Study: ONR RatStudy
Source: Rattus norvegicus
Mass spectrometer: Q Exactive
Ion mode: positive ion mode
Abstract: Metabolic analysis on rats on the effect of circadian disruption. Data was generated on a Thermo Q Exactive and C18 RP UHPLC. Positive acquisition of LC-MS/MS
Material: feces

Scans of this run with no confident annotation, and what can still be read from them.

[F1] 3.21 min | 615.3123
(146.058,85) = C7H9NNaO+; (148.073,117) = C7H11NNaO+; (158.094,39);
(180.102,66) = C10H14NO2+; (190.084,240) = C9H13NNaO2+; (202.084,472);
(203.088,41); (263.089,172); (313.152,102);
(315.168,80); (319.188,1000); (320.192,183);
(325.153,69); (327.168,41); (366.156,45);
(490.233,62); (492.247,67); (615.315,192) = C33H44N4NaO6+ (precursor)
What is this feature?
Ion C33H44N4NaO6+, likely [M+Na]+ of C33H44N4O6; structure open.
Ranked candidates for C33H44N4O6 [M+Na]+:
  0.50 Urobilinogen, CCC1=C(C)C(Cc2[nH]c(Cc3[nH]c(CC4NC(=O)C(C)=C4CC)c(C)c3CCC(=O)O)c(CCC(=O)O)c2C)NC1=O
  0.06 CCC1=C(C)C(Cc2[nH]c(Cc3[nH]c(CC4NC(=O)C(CC)=C4C)c(C)c3CCC(=O)O)c(CCC(=O)O)c2C)NC1=O
  0.44 something else

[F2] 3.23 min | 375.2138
(81.070,161) = C6H9+; (93.070,119) = C7H9+; (95.086,145) = C7H11+;
(107.086,169) = C8H11+; (109.101,88) = C8H13+; (119.086,116) = C9H11+;
(121.101,135) = C9H13+; (133.102,95) = C10H13+; (145.101,147) = C11H13+;
(159.117,156) = C12H15+; (199.148,103) = C15H19+; (200.152,116);
(214.168,86); (356.267,971); (357.204,579) = C20H30NaO4+ (loss of H2O);
(357.272,238); (358.208,150); (375.215,1000) = C20H32NaO5+ (precursor)
Which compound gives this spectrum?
Ion C20H32NaO5+, likely [M+Na]+ of C20H32O5; structure open.

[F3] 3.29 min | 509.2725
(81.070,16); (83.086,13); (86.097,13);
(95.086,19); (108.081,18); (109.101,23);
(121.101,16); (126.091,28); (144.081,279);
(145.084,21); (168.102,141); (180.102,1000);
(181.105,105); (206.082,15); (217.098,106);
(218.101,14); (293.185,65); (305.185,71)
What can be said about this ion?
Ion formula probably C25H42NaO9+. This spectrum alone may not be enough to confirm it. Much of the strong signal is not assigned to this ion.

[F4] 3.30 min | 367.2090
(93.070,30) = C7H9+; (95.086,50) = C7H11+; (107.086,36) = C8H11+;
(109.101,33) = C8H13+; (121.101,52) = C9H13+; (133.101,28) = C10H13+;
(145.101,33) = C11H13+; (267.175,31) = C19H23O+; (269.190,46) = C19H25O+ (loss of CH6O5);
(285.185,39) = C19H25O2+ (loss of CH6O4); (289.216,45) = C19H29O2+ (loss of CH2O4); (303.195,34) = C19H27O3+ (loss of CH2O2 + H2O);
(331.190,43) = C20H27O4+ (loss of 2 H2O); (331.227,33); (349.200,37) = C20H29O5+ (loss of H2O);
(349.238,143); (350.241,41); (367.209,1000) = C20H31O6+ (precursor)
What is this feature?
Ion C20H31O6+, likely [M+H]+ of C20H30O6; structure open.

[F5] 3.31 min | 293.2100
(81.070,353) = C6H9+; (93.070,356) = C7H9+; (95.049,313) = C6H7O+;
(95.086,498) = C7H11+; (105.070,281) = C8H9+; (107.049,336) = C7H7O+;
(107.086,377) = C8H11+; (109.101,271) = C8H13+; (121.101,319) = C9H13+;
(145.101,294) = C11H13+; (151.112,541) = C10H15O+; (168.102,1000);
(179.070,565) = C10H11O3+; (223.117,357); (229.159,334) = C16H21O+ (loss of C2H8O2);
(232.122,311); (275.201,649) = C18H27O2+ (loss of H2O); (293.211,540) = C18H29O3+ (precursor)
Which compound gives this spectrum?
Composition C18H29O3+; not identified further.

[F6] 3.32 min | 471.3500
(81.070,637) = C6H9+; (95.086,683) = C7H11+; (107.086,581) = C8H11+;
(109.101,707) = C8H13+; (119.086,525) = C9H11+; (121.101,649) = C9H13+;
(129.091,331) = C7H13O2+; (133.101,484) = C10H13+; (135.117,401) = C10H15+;
(145.101,465) = C11H13+; (147.117,393) = C11H15+; (157.101,438) = C12H13+;
(159.117,495) = C12H15+; (173.133,421) = C13H17+; (180.102,663);
(383.295,1000) = C26H39O2+ (loss of C4H8O2); (401.305,528) = C26H41O3+ (loss of C4H6O); (435.328,534) = C30H43O2+ (loss of 2 H2O)
Annotation?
Ion formula probably C30H47O4+. Another ion of the same compound would help confirm this.

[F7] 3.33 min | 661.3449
(83.086,258) = C6H11+; (126.091,762) = C7H12NO+; (162.092,249) = C10H12NO+;
(164.070,332) = C9H10NO2+; (166.086,479) = C9H12NO2+; (180.102,985) = C10H14NO2+;
(182.082,249) = C9H12NO3+; (184.097,242) = C9H14NO3+; (206.081,407) = C11H12NO3+;
(212.092,625) = C10H14NO4+; (236.092,443) = C12H14NO4+; (280.081,393) = C13H14NO6+;
(289.154,312) = C16H21N2O3+; (295.164,244) = C15H23N2O4+; (303.169,1000) = C17H23N2O3+;
(327.168,346); (333.144,273) = C17H21N2O5+; (458.228,280) = C24H32N3O6+
Which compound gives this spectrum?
Ion formula probably C33H49N4O10+.

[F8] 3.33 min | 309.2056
(67.055,381) = C5H7+; (81.070,585) = C6H9+; (93.070,537) = C7H9+;
(95.086,712) = C7H11+; (105.070,421) = C8H9+; (107.085,476) = C8H11+;
(119.085,365) = C9H11+; (123.080,795) = C8H11O+; (131.086,358) = C10H11+;
(137.060,359) = C8H9O2+; (155.034,394) = C7H7O4+; (193.049,538);
(273.184,660) = C18H25O2+ (loss of 2 H2O); (275.128,1000); (290.211,658);
(291.122,658); (291.158,510); (291.195,641) = C18H27O3+ (loss of H2O)
Identity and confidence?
Ion formula probably C18H29O4+.

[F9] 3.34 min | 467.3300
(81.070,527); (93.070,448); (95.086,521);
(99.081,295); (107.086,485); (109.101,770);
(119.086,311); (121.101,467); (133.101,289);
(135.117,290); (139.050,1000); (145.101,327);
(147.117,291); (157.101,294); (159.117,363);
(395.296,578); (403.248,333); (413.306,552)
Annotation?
Ranked ion formulas (unconfirmed): C26H47N2O3S+ (score 0.53, explains 96%). If right, neutral C26H46N2O3S, [M+H]+. Under C26H47N2O3S+: assigned ions: 413.306 C24H45O3S+, 395.296 C24H43O2S+, 159.117 C12H15+, 157.101 C12H13+, 147.117 C11H15+, 145.101 C11H13+, 139.050 C6H7N2O2+, 135.117 C10H15+, 133.101 C10H13+, 121.101 C9H13+, 119.086 C9H11+, 109.101 C8H13+, 107.086 C8H11+, 99.081 C6H11O+, 95.086 C7H11+, 93.070 C7H9+, 81.070 C6H9+.

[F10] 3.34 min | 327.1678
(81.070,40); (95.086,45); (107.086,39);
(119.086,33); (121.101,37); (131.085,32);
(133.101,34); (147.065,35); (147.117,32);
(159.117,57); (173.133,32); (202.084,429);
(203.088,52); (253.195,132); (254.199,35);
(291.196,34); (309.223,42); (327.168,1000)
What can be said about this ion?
By mass alone: 173.133 C13H17+, 159.117 C12H15+, 147.117 C11H15+, 133.101 C10H13+, 131.085 C10H11+, 121.101 C9H13+, 119.086 C9H11+, 107.086 C8H11+, 95.086 C7H11+, 81.070 C6H9+.

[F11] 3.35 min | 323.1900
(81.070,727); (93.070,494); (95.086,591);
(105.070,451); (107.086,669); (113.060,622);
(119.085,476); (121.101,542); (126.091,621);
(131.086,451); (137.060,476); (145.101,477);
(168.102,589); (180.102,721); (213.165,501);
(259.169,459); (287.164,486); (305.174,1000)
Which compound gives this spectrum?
By mass alone: 145.101 C11H13+, 131.086 C10H11+, 121.101 C9H13+, 119.085 C9H11+, 107.086 C8H11+, 105.070 C8H9+, 95.086 C7H11+, 93.070 C7H9+, 81.070 C6H9+.

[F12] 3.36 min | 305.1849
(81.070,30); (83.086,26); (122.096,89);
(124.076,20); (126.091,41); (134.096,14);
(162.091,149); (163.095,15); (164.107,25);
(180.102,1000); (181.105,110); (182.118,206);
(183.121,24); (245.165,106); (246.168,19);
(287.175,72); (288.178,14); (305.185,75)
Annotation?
Precursor loses C2H4O2 to 245.165. Ranked ion formulas (unconfirmed): C17H25N2O3+ (score 0.83, explains 82%). If right, neutral C17H24N2O3, [M+H]+. Under C17H25N2O3+: peaks explained: 287.175 C17H23N2O2+, 245.165 C15H21N2O+, 182.118 C10H16NO2+, 180.102 C10H14NO2+, 162.091 C10H12NO+, 126.091 C7H12NO+, 122.096 C8H12N+.

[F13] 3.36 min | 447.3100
(69.070,288) = C5H9+; (81.070,530) = C6H9+; (93.070,312) = C7H9+;
(95.086,549) = C7H11+; (105.070,292) = C8H9+; (107.086,471) = C8H11+;
(109.101,699) = C8H13+; (119.085,334) = C9H11+; (121.101,432) = C9H13+;
(133.101,275) = C10H13+; (145.101,298) = C11H13+; (147.117,273) = C11H15+;
(159.117,348) = C12H15+; (160.097,623); (180.102,349);
(322.085,1000); (411.291,817) = C27H39O3+ (loss of 2 H2O); (429.303,717) = C27H41O4+ (loss of H2O)
What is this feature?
Composition C27H43O5+; not identified further. Class: Steroids and steroid derivatives.

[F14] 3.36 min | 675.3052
(122.060,29); (126.091,18); (166.086,17);
(179.094,22); (180.102,1000) = C10H14NO2+; (181.105,93);
(204.033,21); (305.185,38); (345.181,28);
(383.127,567); (384.130,100); (470.265,70);
(471.268,22)
Annotation?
Ion formula probably C34H44N4NaO9+. Another ion of the same compound would help confirm this.

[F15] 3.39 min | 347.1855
(81.070,130) = C6H9+; (95.086,142) = C7H11+; (107.086,151) = C8H11+;
(131.086,135) = C10H11+; (133.101,130) = C10H13+; (159.117,163) = C12H15+;
(160.120,154); (189.091,152) = C12H13O2+; (201.091,1000) = C13H13O2+;
(202.095,138); (227.107,130) = C15H15O2+; (237.164,165) = C18H21+;
(254.198,378); (283.169,560) = C19H23O2+ (loss of CH2O2 + H2O); (328.235,565);
(329.175,676) = C20H25O4+ (loss of H2O); (330.177,168); (347.185,240) = C20H27O5+ (precursor)
What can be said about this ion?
Ion C20H27O5+, likely [M+H]+ of C20H26O5; structure open.
Ranked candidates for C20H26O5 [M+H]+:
  0.15 CC1CC2OC(=O)C3(C)CCCC(C)(C23)C12CC(=O)C1(C=COC1)O2
  0.85 something else

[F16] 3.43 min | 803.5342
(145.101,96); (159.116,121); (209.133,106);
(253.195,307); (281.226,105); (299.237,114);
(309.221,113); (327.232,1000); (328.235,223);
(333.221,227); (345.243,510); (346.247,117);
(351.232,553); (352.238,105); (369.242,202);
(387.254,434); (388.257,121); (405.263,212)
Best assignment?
By mass alone: 159.116 C12H15+, 145.101 C11H13+.

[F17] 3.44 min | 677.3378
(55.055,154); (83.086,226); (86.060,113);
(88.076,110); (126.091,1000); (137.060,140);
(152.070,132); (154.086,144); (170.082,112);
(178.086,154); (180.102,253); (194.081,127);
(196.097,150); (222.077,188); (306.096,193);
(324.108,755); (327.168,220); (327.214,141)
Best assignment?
By mass alone: 170.082 C8H12NO3+, 88.076 C4H10NO+, 86.060 C4H8NO+, 83.086 C6H11+, 55.055 C4H7+.

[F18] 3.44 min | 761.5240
(133.101,78) = C10H13+; (145.101,101) = C11H13+; (147.117,96) = C11H15+;
(159.117,179) = C12H15+; (161.133,94) = C12H17+; (180.102,84);
(253.195,347) = C19H25+; (281.226,101) = C21H29+; (299.201,74) = C20H27O2+;
(299.237,135) = C21H31O+; (309.221,92) = C22H29O+; (327.232,1000) = C22H31O2+;
(328.236,202); (345.243,472) = C22H33O3+; (346.247,111);
(351.217,78) = C20H31O5+; (355.264,217) = C24H35O2+; (373.274,139) = C24H37O3+
Identity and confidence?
Ion formula probably C44H73O10+.
Ranked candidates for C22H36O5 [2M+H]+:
  0.30 Dinorhyocholic acid, CC(C(=O)O)C1CCC2C3C(O)C(O)C4CC(O)CCC4(C)C3CCC12C
  0.11 Dinoravicholic acid, CC(C(=O)O)C1C(O)CC2C3C(O)CC4CC(O)CCC4(C)C3CCC21C
  0.59 something else

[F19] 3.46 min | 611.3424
(124.076,56) = C7H10NO+; (126.091,56) = C7H12NO+; (180.102,1000) = C10H14NO2+;
(181.105,297); (182.119,148); (301.154,77) = C17H21N2O3+;
(303.170,619) = C17H23N2O3+; (304.173,199); (305.181,116) = C12H25N4O5+;
(307.202,52) = C17H27N2O3+; (319.165,107) = C17H23N2O4+; (329.184,90);
(343.165,71) = C19H23N2O4+; (344.174,165); (468.248,199) = C26H34N3O5+;
(469.255,55); (486.258,54) = C26H36N3O6+; (593.329,95) = C33H45N4O6+ (loss of H2O)
Identity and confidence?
Ion C33H47N4O7+, likely [M+H]+ of C33H46N4O7; structure open. Class: Tetrapyrroles and derivatives.

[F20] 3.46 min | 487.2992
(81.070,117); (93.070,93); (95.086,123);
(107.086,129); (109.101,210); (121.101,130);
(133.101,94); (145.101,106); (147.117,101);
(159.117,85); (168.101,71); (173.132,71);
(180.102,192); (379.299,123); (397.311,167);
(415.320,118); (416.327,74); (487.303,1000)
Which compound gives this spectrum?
By mass alone: 159.117 C12H15+, 147.117 C11H15+, 145.101 C11H13+, 133.101 C10H13+, 121.101 C9H13+, 109.101 C8H13+, 107.086 C8H11+, 95.086 C7H11+, 93.070 C7H9+, 81.070 C6H9+. Ranked ion formulas (unconfirmed): C28H43N2O3S+ (score 0.21, explains 96%).

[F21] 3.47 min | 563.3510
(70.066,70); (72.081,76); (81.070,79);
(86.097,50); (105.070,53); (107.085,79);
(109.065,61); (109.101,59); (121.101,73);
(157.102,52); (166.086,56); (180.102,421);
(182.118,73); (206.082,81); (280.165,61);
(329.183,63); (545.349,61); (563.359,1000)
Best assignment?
By mass alone: 157.102 C12H13+, 121.101 C9H13+, 109.101 C8H13+, 107.085 C8H11+, 105.070 C8H9+, 86.097 C5H12N+, 81.070 C6H9+, 72.081 C4H10N+, 70.066 C4H8N+. Possible markers: 70.066 (proline immonium).

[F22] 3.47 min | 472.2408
(81.070,745) = C6H9+; (93.070,598) = C7H9+; (95.086,916) = C7H11+;
(107.086,923) = C8H11+; (109.101,1000) = C8H13+; (119.086,555) = C9H11+;
(121.101,953) = C9H13+; (123.117,679) = C9H15+; (133.101,533) = C10H13+;
(135.117,639) = C10H15+; (145.102,610) = C11H13+; (147.117,567) = C11H15+;
(159.117,840) = C12H15+; (180.102,848) = C10H14NO2+; (185.132,467) = C14H17+;
(287.138,569) = C16H19N2O3+; (347.159,577) = C18H23N2O5+; (472.242,934) = C25H34N3O6+ (precursor)
Identity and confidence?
Ion C25H34N3O6+, likely [M+H]+ of C25H33N3O6; structure open. This scan alone may not settle the call.

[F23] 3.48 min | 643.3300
(122.096,88) = C8H12N+; (126.091,135) = C7H12NO+; (166.086,146) = C9H12NO2+;
(180.102,510) = C10H14NO2+; (182.118,437) = C10H16NO2+; (210.113,77) = C11H16NO3+;
(247.181,97) = C15H23N2O+; (303.170,1000) = C17H23N2O3+; (304.173,202);
(305.183,100) = C12H25N4O5+; (307.201,387) = C17H27N2O3+; (308.111,117);
(308.204,99); (329.183,161); (337.198,91) = C14H29N2O7+;
(400.224,78) = C22H30N3O4+; (433.196,247); (500.238,86) = C26H34N3O7+
Which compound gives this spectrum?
Ion formula probably C33H47N4O9+. This scan alone may not settle the call.

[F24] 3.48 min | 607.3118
(124.076,100) = C7H10NO+; (164.071,23); (180.102,1000) = C10H14NO2+;
(181.105,95); (182.081,21); (287.138,12);
(301.154,24); (302.160,14); (303.170,473) = C17H23N2O3+;
(304.173,84); (315.134,22); (482.228,26)
Which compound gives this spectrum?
Ion formula probably C33H43N4O7+. Class: Tetrapyrroles and derivatives.

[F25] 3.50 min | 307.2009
(55.055,21); (83.086,46) = C6H11+; (122.096,324) = C8H12N+;
(123.100,27); (126.091,74) = C7H12NO+; (164.107,113) = C10H14NO+;
(165.111,11); (180.102,13); (182.118,1000) = C10H16NO2+;
(183.121,114); (247.180,181) = C15H23N2O+ (loss of C2H4O2); (248.184,30);
(289.191,22); (307.201,111) = C17H27N2O3+ (precursor)
What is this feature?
Ion formula probably C17H27N2O3+.
